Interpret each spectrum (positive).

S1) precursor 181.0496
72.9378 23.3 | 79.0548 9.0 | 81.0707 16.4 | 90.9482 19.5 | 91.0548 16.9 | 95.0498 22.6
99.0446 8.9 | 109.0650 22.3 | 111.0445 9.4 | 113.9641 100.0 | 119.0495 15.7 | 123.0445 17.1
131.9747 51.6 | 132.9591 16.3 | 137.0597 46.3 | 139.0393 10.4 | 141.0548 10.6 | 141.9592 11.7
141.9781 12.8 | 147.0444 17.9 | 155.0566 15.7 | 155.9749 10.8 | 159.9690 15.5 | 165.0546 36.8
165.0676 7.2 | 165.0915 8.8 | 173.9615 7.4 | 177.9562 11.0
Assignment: Likely formula C9H8O4 ([M+H]+, ion C9H9O4+). Some main peaks are unassigned, so the spectrum may be mixed. RT = 2.3 min

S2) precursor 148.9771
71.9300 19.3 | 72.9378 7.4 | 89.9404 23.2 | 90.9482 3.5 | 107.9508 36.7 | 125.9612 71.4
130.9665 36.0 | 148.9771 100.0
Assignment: Reads as inorganic or metal-containing ion. Confidence 0.80. RT = 2.2 min

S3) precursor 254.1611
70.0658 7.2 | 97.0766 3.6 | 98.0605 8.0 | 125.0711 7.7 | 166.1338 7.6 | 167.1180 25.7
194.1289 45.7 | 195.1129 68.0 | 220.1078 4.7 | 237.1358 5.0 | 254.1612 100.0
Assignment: Tentatively Verpacamide A, NC(N)=NCCCC1NC(=O)C2CCCN2C1=O or a related isomer (C11H19N5O2, [M+H]+). Class: Carboxylic acids and derivatives. Confidence 0.59. RT = 2.2 min.
Peaks:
70.0658 C4H8N+
97.0766 C5H9N2+
98.0605 C5H8NO+
125.0711 C6H9N2O+
166.1338 C9H16N3+ loss of C2H4N2O2
167.1180 C9H15N2O+ loss of C2H5N3O
194.1289 C10H16N3O+ loss of CH4N2O
195.1129 C10H15N2O2+ loss of CH5N3
237.1358 C11H17N4O2+ loss of NH3
254.1612 C11H20N5O2+ precursor
Possible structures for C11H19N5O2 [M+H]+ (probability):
Verpacamide A, NC(N)=NCCCC1NC(=O)C2CCCN2C1=O (0.59)
other (0.41)

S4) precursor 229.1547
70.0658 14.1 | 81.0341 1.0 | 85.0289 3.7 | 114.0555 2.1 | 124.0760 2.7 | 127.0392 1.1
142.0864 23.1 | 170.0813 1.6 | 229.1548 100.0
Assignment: [M]+ of C11H21N2O3; best candidate, uncertain: Tmap, CC(C(=O)N1CCCC1C(=O)[O-])[N+](C)(C)C. Class: Carboxylic acids and derivatives. Confidence 0.68. RT = 2.5 min.
Peaks:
70.0658 C4H8N+
81.0341 C5H5O+
85.0289 C4H5O2+
114.0555 C5H8NO2+
124.0760 C7H10NO+
127.0392 C6H7O3+
142.0864 C7H12NO2+ loss of C4H9NO
170.0813 C8H12NO3+ loss of C3H9N
229.1548 C11H21N2O3+ precursor
Possible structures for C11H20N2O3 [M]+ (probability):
Tmap, CC(C(=O)N1CCCC1C(=O)[O-])[N+](C)(C)C (0.68)
other (0.32)

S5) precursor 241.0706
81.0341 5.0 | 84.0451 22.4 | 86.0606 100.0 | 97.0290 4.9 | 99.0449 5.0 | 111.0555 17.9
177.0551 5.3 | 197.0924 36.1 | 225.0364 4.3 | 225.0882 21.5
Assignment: Ion formula probably C11H13O6+. This ion alone may not settle the call. Some main peaks are unassigned, so the spectrum may be mixed. RT = 2.5 min

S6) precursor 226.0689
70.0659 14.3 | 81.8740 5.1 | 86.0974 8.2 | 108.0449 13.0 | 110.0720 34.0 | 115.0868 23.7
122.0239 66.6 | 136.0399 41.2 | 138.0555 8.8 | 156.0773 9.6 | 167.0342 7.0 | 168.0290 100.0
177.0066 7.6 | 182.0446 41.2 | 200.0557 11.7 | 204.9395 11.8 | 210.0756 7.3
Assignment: Ion formula probably C8H13NNaO5+. This ion alone may not settle the call. RT = 2.7 min

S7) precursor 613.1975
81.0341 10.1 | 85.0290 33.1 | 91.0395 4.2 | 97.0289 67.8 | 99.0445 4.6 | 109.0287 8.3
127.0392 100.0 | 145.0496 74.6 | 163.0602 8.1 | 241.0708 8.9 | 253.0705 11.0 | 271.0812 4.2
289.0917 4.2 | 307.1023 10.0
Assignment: Ion formula probably C24H37O18+. Confidence 0.83. RT = 2.4 min.
Peaks:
81.0341 C5H5O+
85.0290 C4H5O2+
91.0395 C3H7O3+
97.0289 C5H5O2+
99.0445 C5H7O2+
109.0287 C6H5O2+
127.0392 C6H7O3+
145.0496 C6H9O4+
163.0602 C6H11O5+
241.0708 C11H13O6+
253.0705 C12H13O6+
271.0812 C12H15O7+
289.0917 C12H17O8+
307.1023 C12H19O9+

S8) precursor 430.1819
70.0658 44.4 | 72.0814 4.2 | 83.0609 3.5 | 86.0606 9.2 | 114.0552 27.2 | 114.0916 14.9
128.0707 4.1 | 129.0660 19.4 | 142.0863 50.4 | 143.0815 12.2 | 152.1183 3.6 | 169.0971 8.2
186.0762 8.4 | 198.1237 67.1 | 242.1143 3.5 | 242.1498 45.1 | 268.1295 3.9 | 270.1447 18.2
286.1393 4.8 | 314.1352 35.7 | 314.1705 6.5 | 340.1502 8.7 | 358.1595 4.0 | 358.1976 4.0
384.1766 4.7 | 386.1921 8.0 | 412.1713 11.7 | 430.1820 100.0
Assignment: Low-mass fragments fit 169.0971 C8H13N2O2+, 152.1183 C8H14N3+, 143.0815 C6H11N2O2+, 142.0863 C7H12NO2+, 129.0660 C5H9N2O2+, 128.0707 C6H10NO2+, 114.0916 C6H12NO+, 114.0552 C5H8NO2+, 86.0606 C4H8NO+, 83.0609 C4H7N2+, 72.0814 C4H10N+. RT = 2.4 min

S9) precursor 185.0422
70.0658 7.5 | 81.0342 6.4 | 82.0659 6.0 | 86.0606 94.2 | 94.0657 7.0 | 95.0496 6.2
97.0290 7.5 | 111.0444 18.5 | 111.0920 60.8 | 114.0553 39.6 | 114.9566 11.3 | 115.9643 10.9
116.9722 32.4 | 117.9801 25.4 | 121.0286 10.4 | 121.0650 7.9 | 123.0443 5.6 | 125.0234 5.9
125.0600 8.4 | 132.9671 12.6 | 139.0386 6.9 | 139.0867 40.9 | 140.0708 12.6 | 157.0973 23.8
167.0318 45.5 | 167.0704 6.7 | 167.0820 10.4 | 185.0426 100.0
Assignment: Ion formula probably C6H10NaO5+. This ion alone may not settle the call. Some main peaks are unassigned, so the spectrum may be mixed. RT = 2.3 min

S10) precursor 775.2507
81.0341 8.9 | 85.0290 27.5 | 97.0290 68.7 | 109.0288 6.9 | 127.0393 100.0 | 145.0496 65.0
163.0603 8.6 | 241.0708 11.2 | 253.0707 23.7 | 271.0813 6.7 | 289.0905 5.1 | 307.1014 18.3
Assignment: Ion formula probably C30H47O23+. Confidence 0.64. RT = 2.5 min.
Peaks:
81.0341 C5H5O+
85.0290 C4H5O2+
97.0290 C5H5O2+
109.0288 C6H5O2+
127.0393 C6H7O3+
145.0496 C6H9O4+
163.0603 C6H11O5+
241.0708 C11H13O6+
253.0707 C12H13O6+
271.0813 C12H15O7+
Possible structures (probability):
OCC1OC(OC2C3COC2C(O)C(OC2C(O)C(CO)OC(OC4C5COC4C(O)C(O)O5)C2O)O3)C(O)C(OC2OC3COC(C3O)C2O)C1O as [M+H]+ (0.18)
OCC1OC(OC2C3COC2C(O)C(OC2C(O)C(CO)OC(OC4C5COC4C(O)C(OC4C(O)C(O)OC(CO)C4O)O5)C2O)O3)C(O)C(O)C1O as [M+H-H2O]+ (0.05)
other (0.77)

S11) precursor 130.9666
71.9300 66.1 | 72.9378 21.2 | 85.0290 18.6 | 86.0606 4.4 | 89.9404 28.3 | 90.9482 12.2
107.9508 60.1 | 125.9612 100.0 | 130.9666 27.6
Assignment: Reads as inorganic or metal-containing ion. Confidence 0.80. RT = 2.7 min

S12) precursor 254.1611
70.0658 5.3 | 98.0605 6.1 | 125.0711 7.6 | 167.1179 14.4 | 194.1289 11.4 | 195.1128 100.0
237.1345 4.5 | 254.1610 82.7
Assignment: Tentatively Verpacamide A, NC(N)=NCCCC1NC(=O)C2CCCN2C1=O or a related isomer (C11H19N5O2, [M+H]+). Class: Carboxylic acids and derivatives. Confidence 0.60. RT = 2.8 min.
Peaks:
70.0658 C4H8N+
98.0605 C5H8NO+
125.0711 C6H9N2O+
167.1179 C9H15N2O+ loss of C2H5N3O
194.1289 C10H16N3O+ loss of CH4N2O
195.1128 C10H15N2O2+ loss of CH5N3
237.1345 C11H17N4O2+ loss of NH3
254.1610 C11H20N5O2+ precursor
Possible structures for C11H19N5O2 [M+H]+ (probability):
Verpacamide A, NC(N)=NCCCC1NC(=O)C2CCCN2C1=O (0.60)
other (0.40)

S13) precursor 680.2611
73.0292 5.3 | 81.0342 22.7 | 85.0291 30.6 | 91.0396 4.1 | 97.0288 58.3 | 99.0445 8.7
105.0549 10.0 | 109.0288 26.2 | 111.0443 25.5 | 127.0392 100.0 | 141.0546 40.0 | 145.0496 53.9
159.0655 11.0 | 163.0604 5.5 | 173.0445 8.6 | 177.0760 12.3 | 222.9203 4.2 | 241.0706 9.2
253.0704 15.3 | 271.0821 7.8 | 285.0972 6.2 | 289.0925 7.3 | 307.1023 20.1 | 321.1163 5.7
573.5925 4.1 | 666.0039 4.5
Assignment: Likely formula C25H42O20 ([M+NH4]+, ion C25H46NO20+). Confidence 0.85. RT = 2.4 min.
Peaks:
73.0292 C3H5O2+
81.0342 C5H5O+
85.0291 C4H5O2+
91.0396 C3H7O3+
97.0288 C5H5O2+
99.0445 C5H7O2+
105.0549 C4H9O3+
109.0288 C6H5O2+
111.0443 C6H7O2+
127.0392 C6H7O3+
141.0546 C7H9O3+
145.0496 C6H9O4+
159.0655 C7H11O4+
163.0604 C6H11O5+
173.0445 C7H9O5+
177.0760 C7H13O5+
241.0706 C11H13O6+
253.0704 C12H13O6+
271.0821 C12H15O7+
285.0972 C13H17O7+
289.0925 C12H17O8+
307.1023 C12H19O9+

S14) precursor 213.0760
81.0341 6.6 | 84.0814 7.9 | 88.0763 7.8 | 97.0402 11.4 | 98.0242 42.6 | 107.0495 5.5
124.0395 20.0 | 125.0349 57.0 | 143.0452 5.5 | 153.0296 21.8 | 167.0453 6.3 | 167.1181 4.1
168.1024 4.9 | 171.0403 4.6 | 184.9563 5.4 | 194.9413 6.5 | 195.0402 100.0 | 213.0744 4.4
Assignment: Low-mass fragments fit 153.0296 C6H5N2O3+, 143.0452 C5H7N2O3+, 107.0495 C7H7O+, 97.0402 C4H5N2O+, 81.0341 C5H5O+. RT = 2.2 min

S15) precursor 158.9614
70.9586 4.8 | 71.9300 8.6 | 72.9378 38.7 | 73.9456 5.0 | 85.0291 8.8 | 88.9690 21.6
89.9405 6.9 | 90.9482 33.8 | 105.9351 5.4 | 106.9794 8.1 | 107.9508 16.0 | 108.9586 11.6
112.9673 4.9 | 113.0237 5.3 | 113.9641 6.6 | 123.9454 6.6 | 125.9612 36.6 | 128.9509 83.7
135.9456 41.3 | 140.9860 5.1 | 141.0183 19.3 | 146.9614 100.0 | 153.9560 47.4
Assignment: Reads as inorganic or metal-containing ion. Confidence 0.80. RT = 2.5 min

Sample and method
Study organism: Streptomyces
Mass spectrometer: Q Exactive
Study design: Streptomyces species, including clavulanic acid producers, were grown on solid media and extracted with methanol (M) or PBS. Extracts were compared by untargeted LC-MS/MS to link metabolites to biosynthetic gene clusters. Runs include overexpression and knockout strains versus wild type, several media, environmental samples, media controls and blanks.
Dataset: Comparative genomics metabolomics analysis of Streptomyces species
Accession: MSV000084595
